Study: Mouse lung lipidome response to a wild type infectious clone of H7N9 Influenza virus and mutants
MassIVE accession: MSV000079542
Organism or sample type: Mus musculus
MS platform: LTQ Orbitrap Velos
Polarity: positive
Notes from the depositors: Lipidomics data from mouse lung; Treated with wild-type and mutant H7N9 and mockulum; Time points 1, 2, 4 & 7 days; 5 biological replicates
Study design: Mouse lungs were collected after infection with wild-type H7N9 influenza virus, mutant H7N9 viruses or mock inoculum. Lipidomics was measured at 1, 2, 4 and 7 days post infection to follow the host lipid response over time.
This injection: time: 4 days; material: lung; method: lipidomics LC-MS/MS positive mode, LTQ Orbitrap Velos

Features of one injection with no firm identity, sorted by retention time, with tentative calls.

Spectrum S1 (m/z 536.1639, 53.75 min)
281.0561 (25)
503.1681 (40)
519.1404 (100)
Likely siloxane background ion. This scan alone may not settle the call. (p = 0.93)

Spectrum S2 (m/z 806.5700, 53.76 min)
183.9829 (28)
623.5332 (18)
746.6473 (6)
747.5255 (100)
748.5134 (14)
Best ion formula, uncertain: C44H82NNaO8P+. Another ion of the same compound would help confirm this.

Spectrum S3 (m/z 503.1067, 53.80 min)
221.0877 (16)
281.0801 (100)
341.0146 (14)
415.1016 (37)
Likely siloxane background ion. This scan alone may not settle the call. (p = 0.93)

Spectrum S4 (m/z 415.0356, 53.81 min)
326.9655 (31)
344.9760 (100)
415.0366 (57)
Likely inorganic or metal-containing ion. (p = 0.80)

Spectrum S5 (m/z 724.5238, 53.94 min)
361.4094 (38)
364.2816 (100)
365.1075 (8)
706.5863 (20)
Best ion formula, uncertain: C41H75NO7P+. This scan alone may not settle the call.

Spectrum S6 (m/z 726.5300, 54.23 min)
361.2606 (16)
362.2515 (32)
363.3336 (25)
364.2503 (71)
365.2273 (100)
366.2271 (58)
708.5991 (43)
Best ion formula, uncertain: C41H75NO7P+. What was isolated is the M+2 isotope of that ion.

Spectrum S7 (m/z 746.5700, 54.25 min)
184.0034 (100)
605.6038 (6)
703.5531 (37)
Best ion formula, uncertain: C41H81NO8P+. This scan alone may not settle the call.

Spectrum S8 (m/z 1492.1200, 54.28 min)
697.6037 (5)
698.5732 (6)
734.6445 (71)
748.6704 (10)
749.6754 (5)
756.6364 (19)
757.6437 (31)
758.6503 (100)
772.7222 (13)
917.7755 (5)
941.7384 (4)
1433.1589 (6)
Best ion formula, uncertain: C82H161N2O16P2+. Another ion of the same compound would help confirm this. Some main peaks are unassigned, so the spectrum may be mixed.

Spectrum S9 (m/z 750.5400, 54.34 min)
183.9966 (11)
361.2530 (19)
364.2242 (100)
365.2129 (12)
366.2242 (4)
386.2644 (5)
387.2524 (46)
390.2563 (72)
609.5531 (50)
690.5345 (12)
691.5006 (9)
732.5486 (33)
C43H77NO7P+; most likely C43H76NO7P as [M+H]+. No structure assigned. This scan alone may not settle the call. (p = 0.75).
Fragment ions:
m/z 361.2530 C26H33O+
m/z 364.2242 C17H35NO5P+
m/z 690.5345 C42H75O5P+•

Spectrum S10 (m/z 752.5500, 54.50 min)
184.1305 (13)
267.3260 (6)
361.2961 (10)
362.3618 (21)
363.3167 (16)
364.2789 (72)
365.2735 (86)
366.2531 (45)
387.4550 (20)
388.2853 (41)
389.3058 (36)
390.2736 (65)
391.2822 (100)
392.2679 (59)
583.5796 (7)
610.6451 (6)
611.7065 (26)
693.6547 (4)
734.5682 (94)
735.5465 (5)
Best ion formula, uncertain: C43H77NO7P+. What was isolated is the M+2 isotope of that ion.

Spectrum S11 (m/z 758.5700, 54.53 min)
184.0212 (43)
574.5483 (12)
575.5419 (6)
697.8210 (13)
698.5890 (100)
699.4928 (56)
Best ion formula, uncertain: C42H81NO8P+. This scan alone may not settle the call.

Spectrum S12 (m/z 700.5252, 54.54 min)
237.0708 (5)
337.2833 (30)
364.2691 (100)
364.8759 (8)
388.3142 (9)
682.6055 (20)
Composition C39H75NO7P+; not identified further. This scan alone may not settle the call.

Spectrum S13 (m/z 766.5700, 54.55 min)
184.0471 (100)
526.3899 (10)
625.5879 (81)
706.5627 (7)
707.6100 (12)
Best ion formula, uncertain: C44H81NO7P+. This scan alone may not settle the call.

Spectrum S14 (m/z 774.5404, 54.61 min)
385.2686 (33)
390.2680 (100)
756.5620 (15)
Best ion formula, uncertain: C45H77NO7P+. (p = 0.60)

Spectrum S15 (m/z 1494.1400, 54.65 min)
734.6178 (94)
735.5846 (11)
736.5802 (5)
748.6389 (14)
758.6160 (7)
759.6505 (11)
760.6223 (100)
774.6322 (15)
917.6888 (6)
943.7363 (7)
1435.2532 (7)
Best ion formula, uncertain: C80H164N2NaO16P2+. Another ion of the same compound would help confirm this. Some main peaks are unassigned, so the spectrum may be mixed.

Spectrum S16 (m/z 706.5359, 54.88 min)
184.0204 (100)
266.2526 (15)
Best ion formula, uncertain: C38H77NO8P+.
